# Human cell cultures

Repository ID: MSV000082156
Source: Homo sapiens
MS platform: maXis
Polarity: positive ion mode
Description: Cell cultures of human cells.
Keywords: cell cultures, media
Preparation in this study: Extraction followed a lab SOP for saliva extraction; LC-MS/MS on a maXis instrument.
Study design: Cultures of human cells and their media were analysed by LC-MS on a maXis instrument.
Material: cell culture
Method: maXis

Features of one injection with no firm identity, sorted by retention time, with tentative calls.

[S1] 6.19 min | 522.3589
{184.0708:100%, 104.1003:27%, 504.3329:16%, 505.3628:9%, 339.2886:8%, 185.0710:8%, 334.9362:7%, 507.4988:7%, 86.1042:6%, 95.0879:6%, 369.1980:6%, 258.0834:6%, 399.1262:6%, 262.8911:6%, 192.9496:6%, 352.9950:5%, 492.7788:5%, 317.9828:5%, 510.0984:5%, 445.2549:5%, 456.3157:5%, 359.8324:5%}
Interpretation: Ion formula probably C26H53NO7P+.

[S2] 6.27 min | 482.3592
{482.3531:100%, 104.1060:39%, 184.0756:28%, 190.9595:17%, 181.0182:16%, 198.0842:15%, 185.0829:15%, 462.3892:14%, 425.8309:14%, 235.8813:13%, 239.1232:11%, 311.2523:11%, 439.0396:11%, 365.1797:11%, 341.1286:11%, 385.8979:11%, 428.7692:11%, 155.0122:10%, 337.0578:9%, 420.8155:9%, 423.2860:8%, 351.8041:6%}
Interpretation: Losses from the precursor: C3H9N to 423.2860. By mass alone: 104.1060 C5H14NO+. Possible markers: 104.1060 (choline). No formula scored well. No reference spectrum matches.

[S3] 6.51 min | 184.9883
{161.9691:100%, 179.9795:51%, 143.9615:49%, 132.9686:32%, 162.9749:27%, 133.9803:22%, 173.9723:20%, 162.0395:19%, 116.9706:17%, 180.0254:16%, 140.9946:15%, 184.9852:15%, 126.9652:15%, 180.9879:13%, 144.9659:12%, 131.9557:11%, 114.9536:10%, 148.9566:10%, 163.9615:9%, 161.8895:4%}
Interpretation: Reads as inorganic or metal-containing ion. Confidence 0.80.

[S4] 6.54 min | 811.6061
{184.0730:100% "C5H15NO4P+", 811.6160:17%, 809.5825:8%, 808.5862:8%, 739.5030:5% "C40H72N2O8P+ loss of C5H12", 146.9772:5%, 185.0718:4%, 502.6787:4%, 342.3172:4% "C24H40N+", 636.0610:4%, 367.3205:4%, 342.8344:4%, 255.1876:4%, 655.5555:3%, 765.6937:3%, 412.2151:3%, 86.0943:3%, 625.5291:3%, 304.1255:3%, 473.7788:3%, 767.6351:3%, 499.2998:3%}
Interpretation: Ion formula probably C45H84N2O8P+. Confidence 0.58.

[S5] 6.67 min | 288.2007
{119.0858:100% "C9H11+", 135.0783:87%, 91.0539:17% "C7H7+", 281.8750:15%, 197.1076:10%, 107.0473:9%, 96.0608:8%, 246.8709:8%, 102.0935:8%, 108.0494:8%, 270.2571:7%, 136.1020:7%, 137.0835:7%, 258.8729:6%, 263.8831:6%, 120.0932:6%, 275.0587:6%, 191.9837:5%, 121.1394:4%, 170.1018:2%}
Interpretation: Likely formula C18H22O2 ([M+NH4]+, ion C18H26NO2+). Likely class: Benzene and substituted derivatives. This scan alone may not settle the call. Confidence 0.90.

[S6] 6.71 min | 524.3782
{184.0731:100% "C5H15NO4P+", 104.1078:34% "C5H14NO+", 506.3600:11% "C26H53NO6P+ loss of H2O", 507.3715:6%, 341.3018:5%, 258.1063:4%, 386.7497:3%, 125.0054:3%, 336.0653:3%, 497.7643:2%, 105.1102:2%, 263.8848:2%}
Interpretation: Ion formula C26H55NO7P+; adduct and structure open. Likely class: Glycerophospholipids. This scan alone may not settle the call. Confidence 0.97.

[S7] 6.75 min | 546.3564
{546.3594:100% "precursor", 487.2823:59% "C23H45NaO7P+ loss of C3H9N", 86.0982:29% "C5H12N+", 203.0949:29%, 341.3173:24%, 146.9849:23% "C4H4O4P+", 400.8213:22%, 487.3462:22%, 305.9869:17%, 213.0345:17%, 483.0132:17%, 521.7615:16%, 488.3121:15%, 504.2434:15%, 149.1344:12% "C11H17+", 386.7860:9%}
Interpretation: A weak lead: LPC 18:0 or its isomer PC O-18:0, C26H54NO7P, [M+Na]+. Confidence 0.60.

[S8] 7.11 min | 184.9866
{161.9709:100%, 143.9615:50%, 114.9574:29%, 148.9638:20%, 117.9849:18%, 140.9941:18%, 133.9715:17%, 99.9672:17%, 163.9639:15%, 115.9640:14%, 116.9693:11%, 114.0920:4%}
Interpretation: Reads as inorganic or metal-containing ion. Confidence 0.80.

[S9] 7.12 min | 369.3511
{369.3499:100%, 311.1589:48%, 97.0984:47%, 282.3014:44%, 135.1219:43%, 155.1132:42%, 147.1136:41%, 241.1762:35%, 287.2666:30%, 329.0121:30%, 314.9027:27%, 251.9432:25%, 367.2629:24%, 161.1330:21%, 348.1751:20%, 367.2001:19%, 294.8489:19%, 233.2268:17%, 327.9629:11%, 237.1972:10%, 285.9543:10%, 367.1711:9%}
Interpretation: Ion formula probably C27H45+. The call may need more than this one scan. Some main peaks are unassigned, so the spectrum may be mixed.

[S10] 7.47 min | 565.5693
{310.3131:100% "C20H40NO+", 565.5705:86% "precursor", 282.2672:54%, 281.2964:51% "C18H37N2+", 328.3450:31%, 299.2973:30% "C19H39O2+", 328.3171:29%, 327.3406:25% "C20H43N2O+", 503.9747:25%, 495.0782:19%, 343.1507:19%, 149.0224:17%, 259.0954:15%, 310.8173:14%, 426.3847:14%, 232.9665:13%, 505.3485:13%, 489.8095:13%, 312.3173:13%, 563.4161:13%, 334.1241:12%, 382.0029:12%}
Interpretation: [M+H]+ of C36H72N2O2; a weak lead is N-[2-(hexadecanoylamino)ethyl]octadecanamide, CCCCCCCCCCCCCCCCCC(=O)NCCNC(=O)CCCCCCCCCCCCCCC or something close to it. This scan alone may not settle the call. Confidence 0.68.
Possible structures for C36H72N2O2 [M+H]+ (probability): N-[2-(hexadecanoylamino)ethyl]octadecanamide, CCCCCCCCCCCCCCCCCC(=O)NCCNC(=O)CCCCCCCCCCCCCCC, p=0.68; none of these, p=0.32

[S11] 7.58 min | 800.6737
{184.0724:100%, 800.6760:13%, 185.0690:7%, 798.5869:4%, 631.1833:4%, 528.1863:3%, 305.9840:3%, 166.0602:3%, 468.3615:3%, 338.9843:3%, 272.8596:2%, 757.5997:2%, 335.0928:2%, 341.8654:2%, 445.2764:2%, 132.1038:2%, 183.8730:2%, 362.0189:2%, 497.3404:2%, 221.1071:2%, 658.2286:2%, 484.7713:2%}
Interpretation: A weak lead: SM 41:2;O2, C46H91N2O6P, [M+H]+. What was isolated is the M+1 isotope of that ion. Confidence 0.57.

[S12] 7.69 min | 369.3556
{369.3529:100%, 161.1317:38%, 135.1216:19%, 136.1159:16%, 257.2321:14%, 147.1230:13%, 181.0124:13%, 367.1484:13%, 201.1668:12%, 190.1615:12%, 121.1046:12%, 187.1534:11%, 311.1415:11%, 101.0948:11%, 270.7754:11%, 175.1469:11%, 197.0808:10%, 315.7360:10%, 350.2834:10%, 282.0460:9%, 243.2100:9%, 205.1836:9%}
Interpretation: Ion formula probably C27H45+. This scan alone may not settle the call. Some main peaks are unassigned, so the spectrum may be mixed.

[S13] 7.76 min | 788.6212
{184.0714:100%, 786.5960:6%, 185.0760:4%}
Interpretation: Ion formula C44H87NO8P+; adduct and structure open. This scan alone may not settle the call.

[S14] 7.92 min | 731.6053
{184.0731:100% "C5H15NO4P+", 731.6108:26% "precursor", 185.0699:4%, 590.8782:4%, 428.3193:4%, 589.5490:4%, 284.2803:3%, 729.5692:3%, 186.0777:3%, 536.8422:3%, 436.0392:3%, 566.1851:3%, 711.4096:3%, 451.2017:3%, 383.3279:3%, 395.7965:3%, 571.4776:3%, 264.2704:3%, 492.1508:3%, 672.5598:2%, 728.5831:2%, 339.1357:2%}
Interpretation: Ion formula probably C41H84N2O6P+. Confidence 0.67.

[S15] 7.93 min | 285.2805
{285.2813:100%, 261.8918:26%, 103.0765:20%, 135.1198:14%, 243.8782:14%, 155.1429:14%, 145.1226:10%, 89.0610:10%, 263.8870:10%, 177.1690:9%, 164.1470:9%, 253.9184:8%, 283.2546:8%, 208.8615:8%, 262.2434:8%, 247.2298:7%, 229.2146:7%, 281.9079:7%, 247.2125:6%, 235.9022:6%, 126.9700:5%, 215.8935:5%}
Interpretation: Losses from the precursor: C4H8 to 229.2146. By mass alone: 89.0610 C4H9O2+. Possible markers: 89.0610 (polyethylene glycol unit). No formula scored well. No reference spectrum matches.

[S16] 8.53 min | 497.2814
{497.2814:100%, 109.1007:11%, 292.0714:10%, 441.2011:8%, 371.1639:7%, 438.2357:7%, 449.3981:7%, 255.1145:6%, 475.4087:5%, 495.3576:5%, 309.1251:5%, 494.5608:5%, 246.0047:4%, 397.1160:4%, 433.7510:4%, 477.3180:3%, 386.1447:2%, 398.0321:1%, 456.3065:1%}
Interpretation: Ion formula C28H43NaO4P+; adduct and structure open. Another ion of the same compound would help confirm this.

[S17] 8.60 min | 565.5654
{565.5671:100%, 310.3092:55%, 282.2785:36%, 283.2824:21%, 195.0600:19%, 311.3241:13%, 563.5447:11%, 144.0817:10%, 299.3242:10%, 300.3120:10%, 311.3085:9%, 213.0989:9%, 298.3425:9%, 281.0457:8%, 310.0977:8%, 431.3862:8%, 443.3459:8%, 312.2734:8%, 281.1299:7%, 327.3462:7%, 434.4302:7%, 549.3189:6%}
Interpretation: Ion formula C36H73N2O2+; adduct and structure open. This scan alone may not settle the call.

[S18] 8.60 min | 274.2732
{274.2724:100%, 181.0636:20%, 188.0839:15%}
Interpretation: Ion formula probably C16H36NO2+. This scan alone may not settle the call.

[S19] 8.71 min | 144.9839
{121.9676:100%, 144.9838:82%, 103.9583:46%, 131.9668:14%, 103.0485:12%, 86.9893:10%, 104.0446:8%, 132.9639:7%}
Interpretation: Ion formula probably C5H2N2NaS+. This scan alone may not settle the call. Some main peaks are unassigned, so the spectrum may be mixed.

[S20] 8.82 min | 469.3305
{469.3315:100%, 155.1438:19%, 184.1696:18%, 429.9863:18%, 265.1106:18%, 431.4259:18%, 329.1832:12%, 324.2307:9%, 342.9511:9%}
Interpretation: Ion formula C28H46NaO4+; adduct and structure open. Another ion of the same compound would help confirm this.

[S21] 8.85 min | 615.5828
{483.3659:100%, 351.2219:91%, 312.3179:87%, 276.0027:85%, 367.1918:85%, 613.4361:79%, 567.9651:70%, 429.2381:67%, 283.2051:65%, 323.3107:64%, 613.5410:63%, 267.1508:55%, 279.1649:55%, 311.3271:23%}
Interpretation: Ion formula probably C38H76N2NaO2+. Another ion of the same compound would help confirm this.

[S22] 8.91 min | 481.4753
{481.4749:100% "precursor", 226.2177:36% "C14H28NO+", 282.2790:31% "C18H36NO+", 299.2959:11% "C19H39O2+", 243.2456:8% "C14H31N2O+", 244.2487:8%, 283.2858:7%, 436.4619:6%, 318.1464:6%, 409.2226:6%, 194.1695:5%, 452.3174:5%, 300.3055:5%, 255.2519:4%, 395.4140:4%, 197.2029:4% "C12H25N2+", 177.1084:4%, 296.1582:4%, 219.2167:4%, 478.4559:4%, 281.2898:4%, 225.2245:4% "C15H29O+"}
Interpretation: Likely formula C30H60N2O2 ([M+H]+, ion C30H61N2O2+). This scan alone may not settle the call. Confidence 0.86.
Possible structures for C30H60N2O2 [M+H]+ (probability): CCCCCCCCCCCCCCCC(=O)NCCNC(=O)CCCCCCCCCCC (in silico), p=0.15; none of these, p=0.85
